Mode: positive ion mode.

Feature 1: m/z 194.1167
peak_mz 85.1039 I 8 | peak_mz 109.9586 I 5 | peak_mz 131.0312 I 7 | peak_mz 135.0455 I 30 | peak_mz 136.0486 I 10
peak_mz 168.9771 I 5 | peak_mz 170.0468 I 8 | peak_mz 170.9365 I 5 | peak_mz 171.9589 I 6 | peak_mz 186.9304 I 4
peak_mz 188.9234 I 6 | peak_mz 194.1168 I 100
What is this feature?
Best ion formula, uncertain: C11H16NO2+. RT = 95 s

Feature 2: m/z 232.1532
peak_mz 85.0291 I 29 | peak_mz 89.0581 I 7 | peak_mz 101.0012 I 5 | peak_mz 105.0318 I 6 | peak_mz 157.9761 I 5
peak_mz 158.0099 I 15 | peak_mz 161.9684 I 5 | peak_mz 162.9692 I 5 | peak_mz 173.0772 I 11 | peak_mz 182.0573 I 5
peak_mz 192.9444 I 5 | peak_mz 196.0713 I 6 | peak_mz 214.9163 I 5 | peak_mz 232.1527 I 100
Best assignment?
Ion formula C11H22NO4+; adduct and structure open. A better scan would help confirm this. RT = 77 s

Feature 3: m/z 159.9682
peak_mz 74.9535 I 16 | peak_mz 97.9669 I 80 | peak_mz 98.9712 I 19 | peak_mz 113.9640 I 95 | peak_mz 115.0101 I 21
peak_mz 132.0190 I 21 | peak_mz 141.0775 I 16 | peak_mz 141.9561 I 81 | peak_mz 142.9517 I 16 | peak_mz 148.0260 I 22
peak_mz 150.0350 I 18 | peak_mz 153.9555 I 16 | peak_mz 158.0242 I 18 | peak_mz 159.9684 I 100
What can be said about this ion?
Likely inorganic or metal-containing ion. A better scan would help confirm this. Confidence 0.75. RT = 66 s

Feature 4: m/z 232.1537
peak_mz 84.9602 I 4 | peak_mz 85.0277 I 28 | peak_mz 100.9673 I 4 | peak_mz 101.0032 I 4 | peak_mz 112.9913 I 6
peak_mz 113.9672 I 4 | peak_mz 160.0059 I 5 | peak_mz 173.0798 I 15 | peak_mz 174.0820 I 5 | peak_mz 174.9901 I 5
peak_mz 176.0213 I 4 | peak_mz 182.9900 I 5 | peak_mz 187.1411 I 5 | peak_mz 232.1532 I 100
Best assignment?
Ion formula C11H22NO4+; adduct and structure open. RT = 78 s

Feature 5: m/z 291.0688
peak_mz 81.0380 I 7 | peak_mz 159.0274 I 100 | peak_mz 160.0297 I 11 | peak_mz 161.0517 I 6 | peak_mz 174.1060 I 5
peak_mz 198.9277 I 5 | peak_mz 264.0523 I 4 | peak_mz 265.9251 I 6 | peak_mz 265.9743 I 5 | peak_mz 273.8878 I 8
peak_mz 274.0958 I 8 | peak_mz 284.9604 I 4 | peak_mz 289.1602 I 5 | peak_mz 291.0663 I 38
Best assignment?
[M+Na]+ of C10H12N4O5, probably Inosine, O=c1nc[nH]c2c1ncn2C1OC(CO)C(O)C1O. Class: Purine nucleosides. This ion alone may not settle the call. Confidence 0.85. RT = 61 s.
Peak assignments: 159.0274: C5H4N4NaO+ (loss of C5H8O4); 291.0663: C10H12N4NaO5+ precursor

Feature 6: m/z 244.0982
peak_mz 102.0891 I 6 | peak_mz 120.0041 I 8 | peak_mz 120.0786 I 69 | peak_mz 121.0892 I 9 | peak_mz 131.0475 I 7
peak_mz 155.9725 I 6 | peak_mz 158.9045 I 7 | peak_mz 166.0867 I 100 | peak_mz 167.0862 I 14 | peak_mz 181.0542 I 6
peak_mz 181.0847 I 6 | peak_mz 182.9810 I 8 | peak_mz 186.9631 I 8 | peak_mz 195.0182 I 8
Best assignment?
Ranked ion formulas (unconfirmed): C14H14NO3+ (score 0.45, explains 49%). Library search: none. RT = 65 s

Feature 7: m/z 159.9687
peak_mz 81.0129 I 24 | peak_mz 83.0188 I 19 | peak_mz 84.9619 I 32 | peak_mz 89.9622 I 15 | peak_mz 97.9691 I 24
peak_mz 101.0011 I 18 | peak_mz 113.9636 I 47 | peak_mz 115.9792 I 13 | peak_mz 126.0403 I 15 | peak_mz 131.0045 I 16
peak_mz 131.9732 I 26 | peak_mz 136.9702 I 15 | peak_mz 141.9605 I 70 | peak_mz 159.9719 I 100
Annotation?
Best ion formula, uncertain: C4H2NO4S+. A better scan would help confirm this. RT = 65 s

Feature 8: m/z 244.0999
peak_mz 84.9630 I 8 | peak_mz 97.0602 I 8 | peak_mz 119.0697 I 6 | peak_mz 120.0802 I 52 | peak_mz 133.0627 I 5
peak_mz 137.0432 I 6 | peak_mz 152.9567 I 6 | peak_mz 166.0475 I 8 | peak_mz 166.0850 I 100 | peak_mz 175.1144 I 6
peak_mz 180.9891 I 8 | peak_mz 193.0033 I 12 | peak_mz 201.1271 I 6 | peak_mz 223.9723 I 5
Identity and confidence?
Low-mass fragments fit 120.0802 C8H10N+, 119.0697 C5H11O3+. Possible markers: 120.0802 (phenylalanine immonium). Ranked ion formulas (unconfirmed): C11H18NO3S+ (score 0.08, explains 32%). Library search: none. RT = 60 s

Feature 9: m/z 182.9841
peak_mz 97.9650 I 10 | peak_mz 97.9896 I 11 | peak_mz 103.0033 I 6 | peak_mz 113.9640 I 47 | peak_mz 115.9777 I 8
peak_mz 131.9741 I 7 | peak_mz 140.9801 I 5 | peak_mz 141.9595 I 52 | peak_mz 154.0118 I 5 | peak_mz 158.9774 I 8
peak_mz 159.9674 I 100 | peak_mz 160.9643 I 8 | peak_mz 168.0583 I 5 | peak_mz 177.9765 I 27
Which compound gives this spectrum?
Likely inorganic or metal-containing ion. Confidence 0.80. RT = 89 s

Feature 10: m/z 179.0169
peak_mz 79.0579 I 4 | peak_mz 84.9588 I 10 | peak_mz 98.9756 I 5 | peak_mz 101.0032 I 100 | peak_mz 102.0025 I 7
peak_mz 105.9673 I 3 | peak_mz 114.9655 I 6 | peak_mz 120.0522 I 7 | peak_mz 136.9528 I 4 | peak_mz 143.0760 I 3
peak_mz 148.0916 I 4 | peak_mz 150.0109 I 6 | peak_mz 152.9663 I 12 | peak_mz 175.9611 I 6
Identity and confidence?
Best ion formula, uncertain: C4H12NaO2S2+. A better scan would help confirm this. Confidence 0.82. RT = 65 s.
Peak assignments: 101.0032: C2H6NaOS+ (loss of C2H6OS)

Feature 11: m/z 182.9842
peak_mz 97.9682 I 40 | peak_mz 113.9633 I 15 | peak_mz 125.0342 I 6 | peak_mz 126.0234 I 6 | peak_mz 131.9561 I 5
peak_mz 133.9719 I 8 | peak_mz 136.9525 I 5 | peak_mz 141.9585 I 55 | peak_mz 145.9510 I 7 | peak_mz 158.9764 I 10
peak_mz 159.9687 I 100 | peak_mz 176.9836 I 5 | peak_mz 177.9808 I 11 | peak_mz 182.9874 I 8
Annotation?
Likely inorganic or metal-containing ion. Confidence 0.80. RT = 91 s

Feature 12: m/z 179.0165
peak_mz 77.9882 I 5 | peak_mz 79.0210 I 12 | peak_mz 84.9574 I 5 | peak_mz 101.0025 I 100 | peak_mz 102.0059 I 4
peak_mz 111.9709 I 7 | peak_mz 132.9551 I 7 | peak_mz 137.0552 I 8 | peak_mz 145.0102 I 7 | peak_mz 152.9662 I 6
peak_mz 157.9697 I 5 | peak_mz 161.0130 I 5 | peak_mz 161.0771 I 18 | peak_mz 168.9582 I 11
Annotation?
Best ion formula, uncertain: C4H12NaO2S2+. Confidence 0.65. RT = 63 s.
Peak assignments: 79.0210: C2H7OS+ (loss of C2H5NaOS); 101.0025: C2H6NaOS+ (loss of C2H6OS)

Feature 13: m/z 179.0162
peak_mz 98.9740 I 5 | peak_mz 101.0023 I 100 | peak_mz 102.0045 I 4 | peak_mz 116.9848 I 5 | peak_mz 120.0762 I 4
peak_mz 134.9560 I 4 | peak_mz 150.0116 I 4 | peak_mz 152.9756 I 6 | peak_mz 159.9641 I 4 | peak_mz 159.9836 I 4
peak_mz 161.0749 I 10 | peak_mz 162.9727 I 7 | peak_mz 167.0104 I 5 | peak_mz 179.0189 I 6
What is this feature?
Best ion formula, uncertain: C4H12NaO2S2+. A better scan would help confirm this. Confidence 0.83. RT = 61 s.
Peak assignments: 101.0023: C2H6NaOS+ (loss of C2H6OS)

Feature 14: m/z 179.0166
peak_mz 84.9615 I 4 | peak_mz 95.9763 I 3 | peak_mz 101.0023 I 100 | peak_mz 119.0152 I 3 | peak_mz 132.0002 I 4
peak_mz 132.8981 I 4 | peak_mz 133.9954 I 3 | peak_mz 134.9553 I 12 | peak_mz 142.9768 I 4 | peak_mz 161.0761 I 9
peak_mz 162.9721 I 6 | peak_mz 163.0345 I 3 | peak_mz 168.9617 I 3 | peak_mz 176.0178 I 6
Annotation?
Best ion formula, uncertain: C4H12NaO2S2+. A better scan would help confirm this. Confidence 0.82. RT = 67 s.
Peak assignments: 101.0023: C2H6NaOS+ (loss of C2H6OS); 134.9553: CH4NaO2S2+ (loss of C3H8)

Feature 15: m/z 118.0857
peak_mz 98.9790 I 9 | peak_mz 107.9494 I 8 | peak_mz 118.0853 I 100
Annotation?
Best ion formula, uncertain: C5H12NO2+. A better scan would help confirm this. RT = 85 s

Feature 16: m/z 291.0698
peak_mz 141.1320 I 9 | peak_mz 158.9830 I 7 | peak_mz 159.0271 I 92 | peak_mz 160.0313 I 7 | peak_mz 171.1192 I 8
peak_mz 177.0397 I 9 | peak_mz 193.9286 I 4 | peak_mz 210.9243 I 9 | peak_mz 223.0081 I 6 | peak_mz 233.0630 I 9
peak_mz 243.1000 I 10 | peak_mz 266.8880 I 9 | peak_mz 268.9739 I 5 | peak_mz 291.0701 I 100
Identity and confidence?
[M+Na]+ of C10H12N4O5, probably Inosine, O=c1nc[nH]c2c1ncn2C1OC(CO)C(O)C1O. Class: Purine nucleosides. This ion alone may not settle the call. Confidence 0.85. RT = 59 s.
Peak assignments: 159.0271: C5H4N4NaO+ (loss of C5H8O4); 177.0397: C7H5N4O2+ (loss of C3H7NaO3); 233.0630: C8H10N4NaO3+ (loss of C2H2O2); 291.0701: C10H12N4NaO5+ precursor

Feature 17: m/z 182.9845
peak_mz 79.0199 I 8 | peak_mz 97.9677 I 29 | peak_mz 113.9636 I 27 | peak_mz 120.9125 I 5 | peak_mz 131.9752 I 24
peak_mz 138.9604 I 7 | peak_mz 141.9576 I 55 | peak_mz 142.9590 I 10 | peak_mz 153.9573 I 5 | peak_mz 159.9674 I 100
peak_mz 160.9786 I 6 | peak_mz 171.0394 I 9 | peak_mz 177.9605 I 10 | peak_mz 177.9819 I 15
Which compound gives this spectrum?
Likely inorganic or metal-containing ion. Confidence 0.80. RT = 95 s

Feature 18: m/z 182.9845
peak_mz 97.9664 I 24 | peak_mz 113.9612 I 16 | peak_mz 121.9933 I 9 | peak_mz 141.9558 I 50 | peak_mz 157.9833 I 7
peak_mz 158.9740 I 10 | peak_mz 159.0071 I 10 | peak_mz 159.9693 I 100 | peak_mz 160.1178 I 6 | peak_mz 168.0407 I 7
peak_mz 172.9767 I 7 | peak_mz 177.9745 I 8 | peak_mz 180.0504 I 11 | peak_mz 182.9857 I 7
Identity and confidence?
Likely inorganic or metal-containing ion. Confidence 0.80. RT = 94 s

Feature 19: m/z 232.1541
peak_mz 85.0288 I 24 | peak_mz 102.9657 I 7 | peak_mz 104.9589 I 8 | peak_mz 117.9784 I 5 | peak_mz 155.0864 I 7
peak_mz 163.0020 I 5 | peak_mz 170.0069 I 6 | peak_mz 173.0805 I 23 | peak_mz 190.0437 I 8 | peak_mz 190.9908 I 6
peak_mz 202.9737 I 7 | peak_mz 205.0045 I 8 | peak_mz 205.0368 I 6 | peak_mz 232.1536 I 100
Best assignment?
Best ion formula, uncertain: C11H22NO4+. RT = 75 s

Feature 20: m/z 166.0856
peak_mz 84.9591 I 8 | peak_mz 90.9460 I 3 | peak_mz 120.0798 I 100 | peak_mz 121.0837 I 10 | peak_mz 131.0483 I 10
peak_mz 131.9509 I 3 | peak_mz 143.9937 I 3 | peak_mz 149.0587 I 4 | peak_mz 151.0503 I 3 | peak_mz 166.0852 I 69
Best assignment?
[M+H]+ of C9H11NO2, probably Phenylalanine, NC(Cc1ccccc1)C(=O)O. A better scan would help confirm this. Confidence 0.82. RT = 82 s.
Chance of each structure for C9H11NO2 [M+H]+: 82% Phenylalanine, NC(Cc1ccccc1)C(=O)O; 18% none of these
Peak assignments: 120.0798: C8H10N+ phenylalanine immonium; 131.0483: C9H7O+ (loss of H2O + NH3); 166.0852: C9H12NO2+ precursor

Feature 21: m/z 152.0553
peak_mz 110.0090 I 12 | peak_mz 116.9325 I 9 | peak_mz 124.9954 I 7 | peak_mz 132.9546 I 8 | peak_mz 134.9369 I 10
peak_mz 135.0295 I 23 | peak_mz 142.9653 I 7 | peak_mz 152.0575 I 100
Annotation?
Ion formula C5H6N5O+; adduct and structure open. A better scan would help confirm this. RT = 65 s

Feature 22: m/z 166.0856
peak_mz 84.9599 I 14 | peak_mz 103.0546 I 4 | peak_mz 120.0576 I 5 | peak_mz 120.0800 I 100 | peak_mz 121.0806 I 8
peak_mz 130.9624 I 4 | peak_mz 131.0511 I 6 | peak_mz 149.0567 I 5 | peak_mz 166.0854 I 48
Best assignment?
[M+H]+ of C9H11NO2, probably Phenylalanine, NC(Cc1ccccc1)C(=O)O. A better scan would help confirm this. Confidence 0.79. RT = 81 s.
Chance of each structure for C9H11NO2 [M+H]+: 79% Phenylalanine, NC(Cc1ccccc1)C(=O)O; 21% none of these
Peak assignments: 103.0546: C8H7+ (loss of CH5NO2); 120.0800: C8H10N+ phenylalanine immonium; 166.0854: C9H12NO2+ precursor

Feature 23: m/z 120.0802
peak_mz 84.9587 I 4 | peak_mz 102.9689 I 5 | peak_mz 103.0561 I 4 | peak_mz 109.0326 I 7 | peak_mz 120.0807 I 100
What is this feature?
Best ion formula, uncertain: C8H10N+. RT = 80 s

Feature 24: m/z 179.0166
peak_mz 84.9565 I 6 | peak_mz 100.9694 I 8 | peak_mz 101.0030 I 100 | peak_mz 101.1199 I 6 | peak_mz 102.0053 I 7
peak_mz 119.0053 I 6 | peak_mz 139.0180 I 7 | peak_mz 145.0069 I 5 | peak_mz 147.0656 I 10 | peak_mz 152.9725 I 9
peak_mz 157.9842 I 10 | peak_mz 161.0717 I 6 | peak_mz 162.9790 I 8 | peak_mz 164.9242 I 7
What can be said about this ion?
Best ion formula, uncertain: C4H12NaO2S2+. A better scan would help confirm this. Confidence 0.83. RT = 70 s.
Peak assignments: 101.0030: C2H6NaOS+ (loss of C2H6OS)

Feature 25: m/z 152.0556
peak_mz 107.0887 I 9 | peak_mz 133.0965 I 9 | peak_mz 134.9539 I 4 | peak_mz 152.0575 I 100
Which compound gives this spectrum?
Ion formula C5H6N5O+; adduct and structure open. A better scan would help confirm this. RT = 60 s

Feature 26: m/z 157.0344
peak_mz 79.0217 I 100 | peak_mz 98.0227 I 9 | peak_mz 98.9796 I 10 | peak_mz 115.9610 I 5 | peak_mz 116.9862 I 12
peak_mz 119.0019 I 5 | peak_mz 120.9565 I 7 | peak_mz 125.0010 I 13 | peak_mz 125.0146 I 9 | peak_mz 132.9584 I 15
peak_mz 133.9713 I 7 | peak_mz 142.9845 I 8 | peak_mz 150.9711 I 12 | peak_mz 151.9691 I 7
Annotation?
Ion formula C4H13O2S2+; adduct and structure open. A better scan would help confirm this. Confidence 0.96. RT = 74 s.
Peak assignments: 79.0217: C2H7OS+ (loss of C2H6OS)

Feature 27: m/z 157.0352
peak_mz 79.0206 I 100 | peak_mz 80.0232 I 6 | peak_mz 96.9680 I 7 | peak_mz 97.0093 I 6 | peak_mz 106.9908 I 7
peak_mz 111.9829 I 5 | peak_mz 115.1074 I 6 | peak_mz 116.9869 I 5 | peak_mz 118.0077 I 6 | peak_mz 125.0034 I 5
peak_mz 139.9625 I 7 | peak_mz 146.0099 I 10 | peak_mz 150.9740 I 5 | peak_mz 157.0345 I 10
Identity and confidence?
Ion formula C4H13O2S2+; adduct and structure open. A better scan would help confirm this. Confidence 0.95. RT = 73 s.
Peak assignments: 79.0206: C2H7OS+ (loss of C2H6OS); 157.0345: C4H13O2S2+ precursor

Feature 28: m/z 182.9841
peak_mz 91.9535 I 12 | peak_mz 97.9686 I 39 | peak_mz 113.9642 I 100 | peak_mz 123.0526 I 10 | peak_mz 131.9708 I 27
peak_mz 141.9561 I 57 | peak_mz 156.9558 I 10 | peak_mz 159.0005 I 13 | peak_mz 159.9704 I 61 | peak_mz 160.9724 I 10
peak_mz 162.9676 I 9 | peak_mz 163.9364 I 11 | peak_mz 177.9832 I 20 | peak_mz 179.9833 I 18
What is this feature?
Likely inorganic or metal-containing ion. Confidence 0.80. RT = 58 s

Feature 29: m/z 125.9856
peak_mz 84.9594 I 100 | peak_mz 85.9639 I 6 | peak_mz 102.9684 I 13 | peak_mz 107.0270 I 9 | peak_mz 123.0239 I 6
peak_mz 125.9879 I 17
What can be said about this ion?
Likely calcium adduct ion: CaC3H4NO2+. Confidence 0.65. RT = 82 s

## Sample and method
Species: Mus musculus
Instrument: maXis
Project: CalTech murine model autism study
Accession: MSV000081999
